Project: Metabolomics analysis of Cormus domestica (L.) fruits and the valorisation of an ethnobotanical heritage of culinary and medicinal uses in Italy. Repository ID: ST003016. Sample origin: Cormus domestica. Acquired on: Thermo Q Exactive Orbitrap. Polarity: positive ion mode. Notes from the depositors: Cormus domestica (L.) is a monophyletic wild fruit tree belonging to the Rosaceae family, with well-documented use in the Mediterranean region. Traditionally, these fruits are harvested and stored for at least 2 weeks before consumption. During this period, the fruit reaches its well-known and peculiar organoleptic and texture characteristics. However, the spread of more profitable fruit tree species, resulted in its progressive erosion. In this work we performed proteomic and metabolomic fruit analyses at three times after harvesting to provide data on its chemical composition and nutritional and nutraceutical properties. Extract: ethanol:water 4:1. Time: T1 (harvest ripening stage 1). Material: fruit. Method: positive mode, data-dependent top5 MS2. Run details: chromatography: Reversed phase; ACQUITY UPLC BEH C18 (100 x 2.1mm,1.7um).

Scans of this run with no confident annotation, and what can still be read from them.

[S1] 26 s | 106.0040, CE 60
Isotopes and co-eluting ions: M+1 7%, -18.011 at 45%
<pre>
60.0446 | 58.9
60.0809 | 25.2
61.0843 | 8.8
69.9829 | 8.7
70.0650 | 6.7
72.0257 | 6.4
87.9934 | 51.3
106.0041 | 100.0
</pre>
Losses from the precursor: H2O to 87.9934, 2 H2O to 69.9829.

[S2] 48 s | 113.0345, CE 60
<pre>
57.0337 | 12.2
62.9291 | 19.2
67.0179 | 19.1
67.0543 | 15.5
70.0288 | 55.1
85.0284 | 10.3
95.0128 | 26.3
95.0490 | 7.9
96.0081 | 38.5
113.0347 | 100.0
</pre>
Likely Uracil, O=c1cc[nH]c(=O)[nH]1 (C4H4N2O2, [M+H]+). Likely class: Diazines. The spectrum may be mixed.
Structure candidates for C4H4N2O2 [M+H]+, most likely first: Uracil, O=c1cc[nH]c(=O)[nH]1 0.78 | none of these 0.22
Peak formulas, by exact mass: 113.0347 C4H5N2O2+ (precursor) | 96.0081 C4H2NO2+ (NH3 lost) | 70.0288 C3H4NO+ (HNCO lost) | 57.0337 C3H5O+ (CN2O lost)

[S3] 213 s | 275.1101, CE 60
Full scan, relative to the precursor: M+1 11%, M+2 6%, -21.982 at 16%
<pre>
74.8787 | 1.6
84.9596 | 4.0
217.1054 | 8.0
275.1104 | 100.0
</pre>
Ion formula probably C10H20NaO7+.
Peak formulas, by exact mass: 275.1104 C10H20NaO7+ (precursor) | 217.1054 C8H18NaO5+ (C2H2O2 lost)

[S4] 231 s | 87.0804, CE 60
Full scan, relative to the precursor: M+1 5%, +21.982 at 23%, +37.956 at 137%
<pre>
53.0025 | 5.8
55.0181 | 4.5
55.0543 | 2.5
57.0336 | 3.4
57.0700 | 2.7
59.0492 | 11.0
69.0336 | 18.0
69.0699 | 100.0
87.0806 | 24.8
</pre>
C5H11O+; most likely C5H10O as [M+H]+. No structure assigned. A better scan would help confirm this.
Structure candidates for C5H10O [M+H]+, most likely first: Cyclopentanol, OC1CCCC1 0.23 | 2-Methyltetrahydrofuran, CC1CCCO1 0.05 | Isoprenol, C=C(C)CCO 0.04 | Tetrahydropyran, C1CCOCC1 0.03 | none of these 0.65
Peak formulas, by exact mass: 87.0806 C5H11O+ (precursor) | 69.0699 C5H9+ (H2O lost) | 59.0492 C3H7O+ (C2H4 lost)

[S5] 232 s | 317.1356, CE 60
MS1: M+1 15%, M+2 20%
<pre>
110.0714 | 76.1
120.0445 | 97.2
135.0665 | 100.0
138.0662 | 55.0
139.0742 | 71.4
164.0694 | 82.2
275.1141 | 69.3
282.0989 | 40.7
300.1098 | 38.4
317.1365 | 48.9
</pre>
Ion formula probably C14H17N6O3+.
Peak formulas, by exact mass: 317.1365 C14H17N6O3+ (precursor) | 300.1098 C14H14N5O3+ (NH3 lost) | 282.0989 C14H12N5O2+ (H2O + NH3 lost) | 275.1141 C13H15N4O3+ (CH2N2 lost) | 164.0694 C7H8N4O+• | 139.0742 C6H9N3O+• | 138.0662 C6H8N3O+ | 135.0665 C6H7N4+ | 120.0445 C7H6NO+ | 110.0714 C5H8N3+

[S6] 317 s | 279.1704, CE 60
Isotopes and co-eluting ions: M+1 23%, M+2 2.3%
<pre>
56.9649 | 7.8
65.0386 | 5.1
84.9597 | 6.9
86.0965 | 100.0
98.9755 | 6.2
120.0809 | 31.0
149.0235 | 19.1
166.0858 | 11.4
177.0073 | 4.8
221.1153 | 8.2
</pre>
Tentatively H-Leu-Phe-OH, CC(C)CC(N)C(=O)NC(Cc1ccccc1)C(=O)O or a related isomer (C15H22N2O3, [M+H]+). Likely class: Carboxylic acids and derivatives.
Structure candidates for C15H22N2O3 [M+H]+, most likely first: H-Leu-Phe-OH, CC(C)CC(N)C(=O)NC(Cc1ccccc1)C(=O)O 0.49 | H-Ile-Phe, CCC(C)C(N)C(=O)NC(Cc1ccccc1)C(=O)O 0.06 | none of these 0.45
Peak formulas, by exact mass: 166.0858 C9H12NO2+ | 149.0235 C8H5O3+ | 120.0809 C8H10N+ | 86.0965 C5H12N+ | 65.0386 C5H5+

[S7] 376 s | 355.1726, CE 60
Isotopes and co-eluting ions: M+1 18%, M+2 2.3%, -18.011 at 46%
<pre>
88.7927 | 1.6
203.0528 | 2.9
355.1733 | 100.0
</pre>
C16H28NaO7+; most likely C16H28O7 as [M+Na]+. No structure assigned. A better scan would help confirm this.
Peak formulas, by exact mass: 355.1733 C16H28NaO7+ (precursor) | 203.0528 C6H12NaO6+

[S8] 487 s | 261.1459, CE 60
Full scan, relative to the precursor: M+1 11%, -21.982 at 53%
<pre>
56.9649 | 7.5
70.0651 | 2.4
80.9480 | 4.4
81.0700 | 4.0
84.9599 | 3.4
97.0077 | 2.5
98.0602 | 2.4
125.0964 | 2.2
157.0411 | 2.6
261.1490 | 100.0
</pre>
Low-mass fragments fit 125.0964 C8H13O+, 98.0602 C5H8NO+, 81.0700 C6H9+, 70.0651 C4H8N+. Possible markers: 70.0651 (proline immonium).

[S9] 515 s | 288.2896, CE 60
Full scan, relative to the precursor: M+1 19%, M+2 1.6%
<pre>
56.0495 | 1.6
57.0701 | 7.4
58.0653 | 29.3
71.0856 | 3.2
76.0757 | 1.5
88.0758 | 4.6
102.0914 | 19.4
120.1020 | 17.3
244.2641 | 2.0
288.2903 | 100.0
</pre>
C17H38NO2+; most likely C17H38NO2 as [M]+. No structure assigned.
Structure candidates for C17H38NO2 [M]+, most likely first: dodecyl-bis(2-hydroxyethyl)-methylazanium, CCCCCCCCCCCC[N+](C)(CCO)CCO 0.50 | 2,3-dihydroxypropyl-dodecyl-dimethylazanium, CCCCCCCCCCCC[N+](C)(C)CC(O)CO 0.06 | none of these 0.44
Peak formulas, by exact mass: 288.2903 C17H38NO2+ (precursor) | 244.2641 C15H34NO+ (C2H4O lost) | 120.1020 C5H14NO2+ | 102.0914 C5H12NO+ | 88.0758 C4H10NO+ | 76.0757 C3H10NO+ | 71.0856 C5H11+ | 58.0653 C3H8N+ | 57.0701 C4H9+ | 56.0495 C3H6N+

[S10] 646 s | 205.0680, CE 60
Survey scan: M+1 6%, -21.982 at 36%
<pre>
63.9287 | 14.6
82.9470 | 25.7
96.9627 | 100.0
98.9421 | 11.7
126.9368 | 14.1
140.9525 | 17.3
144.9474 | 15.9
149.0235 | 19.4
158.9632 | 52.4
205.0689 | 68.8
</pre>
The ion is C6H14NaO6+. Another ion of the same compound would help confirm this. Much of the strong signal is not assigned to this ion.

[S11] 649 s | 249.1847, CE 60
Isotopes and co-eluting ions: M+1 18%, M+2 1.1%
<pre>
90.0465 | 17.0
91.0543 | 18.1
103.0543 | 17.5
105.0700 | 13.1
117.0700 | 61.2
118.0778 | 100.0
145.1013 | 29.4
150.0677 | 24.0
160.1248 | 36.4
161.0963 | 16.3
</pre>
C16H25O2+; most likely C16H24O2 as [M+H]+. No structure assigned.
Peak formulas, by exact mass: 161.0963 C11H13O+ (C5H12O lost) | 160.1248 C12H16+• | 150.0677 C9H10O2+• | 145.1013 C11H13+ | 118.0778 C9H10+• | 117.0700 C9H9+ | 105.0700 C8H9+ | 103.0543 C8H7+ | 91.0543 C7H7+ | 90.0465 C7H6+•

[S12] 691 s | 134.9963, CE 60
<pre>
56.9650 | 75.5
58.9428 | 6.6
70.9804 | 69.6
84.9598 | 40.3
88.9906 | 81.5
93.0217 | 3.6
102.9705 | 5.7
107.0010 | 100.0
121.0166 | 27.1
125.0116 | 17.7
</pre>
Reads as calcium adduct ion (CaC2H7O4+). The spectrum may be mixed.

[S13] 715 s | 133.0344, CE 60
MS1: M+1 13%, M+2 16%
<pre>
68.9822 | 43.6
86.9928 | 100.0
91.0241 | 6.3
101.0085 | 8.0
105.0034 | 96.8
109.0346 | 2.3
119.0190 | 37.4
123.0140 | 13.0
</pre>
Reads as magnesium adduct ion (MgC3H9O4+).

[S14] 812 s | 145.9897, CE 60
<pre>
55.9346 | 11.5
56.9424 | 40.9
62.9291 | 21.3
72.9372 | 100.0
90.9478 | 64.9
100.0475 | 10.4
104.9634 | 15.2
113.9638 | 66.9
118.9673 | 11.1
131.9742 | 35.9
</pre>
Likely inorganic or metal-containing ion. The spectrum may be mixed.

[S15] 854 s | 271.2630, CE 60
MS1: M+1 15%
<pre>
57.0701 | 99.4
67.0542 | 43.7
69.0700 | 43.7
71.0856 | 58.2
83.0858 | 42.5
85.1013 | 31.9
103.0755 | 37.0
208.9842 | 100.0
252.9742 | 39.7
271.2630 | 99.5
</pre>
C17H35O2+; most likely C17H34O2 as [M+H]+. No structure assigned. Likely class: Fatty Acyls.
Peak formulas, by exact mass: 271.2630 C17H35O2+ (precursor) | 103.0755 C5H11O2+ | 85.1013 C6H13+ | 83.0858 C6H11+ | 71.0856 C5H11+ | 69.0700 C5H9+ | 67.0542 C5H7+ | 57.0701 C4H9+
